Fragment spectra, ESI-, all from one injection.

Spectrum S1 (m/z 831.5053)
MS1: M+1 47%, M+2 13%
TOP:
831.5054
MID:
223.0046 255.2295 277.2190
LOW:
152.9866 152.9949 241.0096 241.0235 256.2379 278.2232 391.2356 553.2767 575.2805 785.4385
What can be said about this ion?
Composition C43H76O13P-; not identified further. This scan alone may not settle the call. Elutes at 3.6 min. Collision energy 20.

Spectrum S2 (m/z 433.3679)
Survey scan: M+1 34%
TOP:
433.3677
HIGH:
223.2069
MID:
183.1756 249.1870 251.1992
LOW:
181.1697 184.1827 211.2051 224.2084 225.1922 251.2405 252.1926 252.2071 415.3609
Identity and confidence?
Best ion formula, uncertain: C28H49O3-. (p = 0.73). Elutes at 3.5 min. Collision energy 20.
Peak assignments: 433.3677 C28H49O3- precursor; 249.1870 C16H25O2-; 223.2069 C15H27O-; 211.2051 C14H27O-; 183.1756 C12H23O-

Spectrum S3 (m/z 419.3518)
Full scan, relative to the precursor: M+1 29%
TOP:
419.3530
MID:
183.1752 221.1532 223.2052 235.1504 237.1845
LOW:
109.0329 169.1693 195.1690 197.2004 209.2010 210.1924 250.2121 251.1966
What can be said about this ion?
Best ion formula, uncertain: C27H47O3-. Elutes at 3.3 min. Collision energy 20.

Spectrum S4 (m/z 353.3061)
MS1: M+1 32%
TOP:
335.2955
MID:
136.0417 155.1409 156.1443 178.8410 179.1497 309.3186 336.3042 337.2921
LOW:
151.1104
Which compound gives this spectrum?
Best ion formula, uncertain: C22H41O3-. Elutes at 3.5 min. Collision energy 20.

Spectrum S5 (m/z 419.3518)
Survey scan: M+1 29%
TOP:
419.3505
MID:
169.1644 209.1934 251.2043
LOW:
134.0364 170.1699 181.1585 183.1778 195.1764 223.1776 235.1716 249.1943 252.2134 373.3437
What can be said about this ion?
Best ion formula, uncertain: C27H47O3-. Elutes at 3.3 min. Collision energy 20.

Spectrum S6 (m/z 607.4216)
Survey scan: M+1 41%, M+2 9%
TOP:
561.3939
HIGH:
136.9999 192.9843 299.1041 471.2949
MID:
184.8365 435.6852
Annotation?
Best ion formula, uncertain: C35H59O8-. This scan alone may not settle the call. Much of the strong signal is not assigned to this ion. Elutes at 3.3 min. Collision energy 20.

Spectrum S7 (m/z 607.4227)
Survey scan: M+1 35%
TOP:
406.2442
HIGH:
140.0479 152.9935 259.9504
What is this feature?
Best ion formula, uncertain: C35H59O8-. This scan alone may not settle the call. Much of the strong signal is not assigned to this ion. Elutes at 3.3 min. Collision energy 20.

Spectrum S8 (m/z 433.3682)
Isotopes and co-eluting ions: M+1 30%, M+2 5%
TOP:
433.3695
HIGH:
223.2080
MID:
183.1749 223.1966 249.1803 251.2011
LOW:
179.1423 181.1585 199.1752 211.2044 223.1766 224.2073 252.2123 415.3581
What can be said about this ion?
Best ion formula, uncertain: C28H49O3-. This scan alone may not settle the call. Elutes at 3.4 min. Collision energy 20.

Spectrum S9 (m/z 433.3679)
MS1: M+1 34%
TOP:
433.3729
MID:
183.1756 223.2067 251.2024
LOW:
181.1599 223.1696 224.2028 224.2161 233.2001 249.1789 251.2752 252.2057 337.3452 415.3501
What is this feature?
Tentative formulas, best first: C28H49O3- (61% of fragment height). Assuming C28H49O3-: fragment formulas: 337.3452 C23H45O-, 251.2752 C18H35-, 251.2024 C16H27O2-, 223.2067 C15H27O-, 223.1696 C14H23O2-, 183.1756 C12H23O-, 181.1599 C12H21O-. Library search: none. Elutes at 3.5 min. Collision energy 20.

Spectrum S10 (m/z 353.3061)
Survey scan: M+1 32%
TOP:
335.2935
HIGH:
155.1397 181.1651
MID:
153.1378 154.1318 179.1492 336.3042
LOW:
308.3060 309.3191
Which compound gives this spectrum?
Best ion formula, uncertain: C22H41O3-. Much of the strong signal is not assigned to this ion. Elutes at 3.5 min. Collision energy 20.

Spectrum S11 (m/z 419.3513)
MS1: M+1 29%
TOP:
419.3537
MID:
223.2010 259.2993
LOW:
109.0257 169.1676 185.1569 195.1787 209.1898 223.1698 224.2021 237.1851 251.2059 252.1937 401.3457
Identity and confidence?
Best ion formula, uncertain: C27H47O3-. This scan alone may not settle the call. Elutes at 3.3 min. Collision energy 20.

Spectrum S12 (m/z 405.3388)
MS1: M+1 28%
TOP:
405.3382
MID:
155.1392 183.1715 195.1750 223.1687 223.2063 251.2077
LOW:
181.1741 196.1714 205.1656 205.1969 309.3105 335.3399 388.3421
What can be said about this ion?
No formula scored well. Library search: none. Elutes at 3.2 min. Collision energy 20.

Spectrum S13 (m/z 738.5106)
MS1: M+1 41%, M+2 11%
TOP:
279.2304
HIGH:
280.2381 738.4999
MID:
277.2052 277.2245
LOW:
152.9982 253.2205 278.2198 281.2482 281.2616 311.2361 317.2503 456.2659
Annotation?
Composition C41H73NO8P-; not identified further. Elutes at 3.5 min. Collision energy 20.

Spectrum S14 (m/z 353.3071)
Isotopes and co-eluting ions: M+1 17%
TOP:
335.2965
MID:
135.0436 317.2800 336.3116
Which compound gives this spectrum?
Best ion formula, uncertain: C22H41O3-. This scan alone may not settle the call. (p = 0.82). Elutes at 3.5 min. Collision energy 20.
Possible structures for C22H42O3 [M-H]- (probability): 0.14 22-oxo-docosanoate, O=CCCCCCCCCCCCCCCCCCCCCC(=O)O; 0.05 3-hexyl-4-[(2R)-2-hydroxytridecyl]oxetan-2-one, CCCCCCCCCCCC(O)CC1OC(=O)C1CCCCCC; 0.03 13-oxodocosanoic acid, CCCCCCCCCC(=O)CCCCCCCCCCCC(=O)O; 0.78 something else
Peak assignments: 335.2965 C22H39O2- (loss of H2O)

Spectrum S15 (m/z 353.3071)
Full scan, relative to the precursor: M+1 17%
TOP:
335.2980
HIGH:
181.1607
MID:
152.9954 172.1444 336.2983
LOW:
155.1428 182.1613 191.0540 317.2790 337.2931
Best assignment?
Best ion formula, uncertain: C22H41O3-. Elutes at 3.5 min. Collision energy 20.

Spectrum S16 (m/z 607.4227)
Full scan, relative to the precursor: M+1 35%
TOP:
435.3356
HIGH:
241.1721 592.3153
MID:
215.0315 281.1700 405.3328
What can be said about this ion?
Best ion formula, uncertain: C35H59O8-. This scan alone may not settle the call. Much of the strong signal is not assigned to this ion. Elutes at 3.3 min. Collision energy 20.

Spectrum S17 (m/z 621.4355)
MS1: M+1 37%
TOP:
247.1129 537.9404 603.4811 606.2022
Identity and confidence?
Best ion formula, uncertain: C36H61O8-. Much of the strong signal is not assigned to this ion. Elutes at 3.4 min. Collision energy 20.

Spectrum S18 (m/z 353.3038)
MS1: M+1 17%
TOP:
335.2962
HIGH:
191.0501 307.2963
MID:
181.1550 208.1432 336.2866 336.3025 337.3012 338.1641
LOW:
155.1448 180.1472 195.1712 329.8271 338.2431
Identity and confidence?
Best ion formula, uncertain: C22H41O3-. This scan alone may not settle the call. Elutes at 3.5 min. Collision energy 20.

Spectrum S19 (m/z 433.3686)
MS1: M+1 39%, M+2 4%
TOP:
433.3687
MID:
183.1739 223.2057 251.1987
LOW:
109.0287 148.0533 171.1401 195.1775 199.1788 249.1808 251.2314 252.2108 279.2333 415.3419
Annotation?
Best ion formula, uncertain: C28H49O3-. (p = 0.58). Elutes at 3.5 min. Collision energy 20.
Peak assignments: 433.3687 C28H49O3- precursor; 279.2333 C18H31O2-; 223.2057 C15H27O-; 183.1739 C12H23O-; 148.0533 C9H8O2-•; 109.0287 C6H5O2-

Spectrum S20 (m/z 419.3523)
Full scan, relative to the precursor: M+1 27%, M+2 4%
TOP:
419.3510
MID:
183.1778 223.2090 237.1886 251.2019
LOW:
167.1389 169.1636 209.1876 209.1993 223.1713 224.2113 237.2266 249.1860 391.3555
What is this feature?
Best ion formula, uncertain: C27H47O3-. Elutes at 3.3 min. Collision energy 20.

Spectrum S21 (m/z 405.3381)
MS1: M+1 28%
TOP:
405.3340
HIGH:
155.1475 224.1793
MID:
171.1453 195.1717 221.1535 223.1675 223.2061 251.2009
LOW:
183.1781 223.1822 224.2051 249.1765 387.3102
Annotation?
Best ion formula, uncertain: C26H45O3-. Elutes at 3.2 min. Collision energy 20.

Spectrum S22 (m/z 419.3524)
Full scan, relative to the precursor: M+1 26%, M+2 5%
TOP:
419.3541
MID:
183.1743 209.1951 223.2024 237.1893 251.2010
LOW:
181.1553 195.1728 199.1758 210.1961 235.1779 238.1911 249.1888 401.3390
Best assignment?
Best ion formula, uncertain: C27H47O3-. Elutes at 3.3 min. Collision energy 20.

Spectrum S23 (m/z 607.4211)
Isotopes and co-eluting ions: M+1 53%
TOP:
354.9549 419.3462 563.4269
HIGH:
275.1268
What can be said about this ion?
Best ion formula, uncertain: C35H59O8-. Much of the strong signal is not assigned to this ion. Elutes at 3.3 min. Collision energy 20.

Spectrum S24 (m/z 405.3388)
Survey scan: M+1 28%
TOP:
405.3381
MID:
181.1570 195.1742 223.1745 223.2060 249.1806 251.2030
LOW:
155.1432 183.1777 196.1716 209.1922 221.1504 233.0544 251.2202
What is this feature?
Best ion formula, uncertain: C26H45O3-. Elutes at 3.2 min. Collision energy 20.

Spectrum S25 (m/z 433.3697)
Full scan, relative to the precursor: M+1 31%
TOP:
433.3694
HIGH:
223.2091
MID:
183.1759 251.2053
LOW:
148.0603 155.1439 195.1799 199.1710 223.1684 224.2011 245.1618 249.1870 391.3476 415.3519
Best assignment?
Best ion formula, uncertain: C28H49O3-. This scan alone may not settle the call. Elutes at 3.5 min. Collision energy 20.

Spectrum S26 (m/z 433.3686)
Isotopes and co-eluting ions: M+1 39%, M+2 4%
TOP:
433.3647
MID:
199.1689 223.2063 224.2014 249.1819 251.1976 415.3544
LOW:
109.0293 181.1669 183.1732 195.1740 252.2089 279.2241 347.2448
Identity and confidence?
Best ion formula, uncertain: C28H49O3-. Elutes at 3.5 min. Collision energy 20.

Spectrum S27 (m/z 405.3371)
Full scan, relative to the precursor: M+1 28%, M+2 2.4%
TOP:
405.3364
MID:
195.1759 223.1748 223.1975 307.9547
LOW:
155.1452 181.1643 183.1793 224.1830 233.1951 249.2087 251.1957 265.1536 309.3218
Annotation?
Best ion formula, uncertain: C26H45O3-. Elutes at 3.2 min. Collision energy 20.

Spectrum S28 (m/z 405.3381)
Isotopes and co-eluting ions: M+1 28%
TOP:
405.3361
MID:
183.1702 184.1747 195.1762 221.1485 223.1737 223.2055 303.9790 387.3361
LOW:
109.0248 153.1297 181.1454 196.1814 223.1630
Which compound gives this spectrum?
Best ion formula, uncertain: C26H45O3-. Elutes at 3.2 min. Collision energy 20.

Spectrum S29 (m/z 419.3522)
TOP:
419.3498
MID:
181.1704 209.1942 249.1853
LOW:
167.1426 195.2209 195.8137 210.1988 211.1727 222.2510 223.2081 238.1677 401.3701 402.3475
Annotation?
Best ion formula, uncertain: C27H47O3-. Elutes at 3.3 min. Collision energy 20.

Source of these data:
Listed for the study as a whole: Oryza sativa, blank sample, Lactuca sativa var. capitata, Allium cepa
Instrument: Waters Xevo G2 Q-Tof
Run details: organism: Houttuynia cordata; tissue: shoot system
Title: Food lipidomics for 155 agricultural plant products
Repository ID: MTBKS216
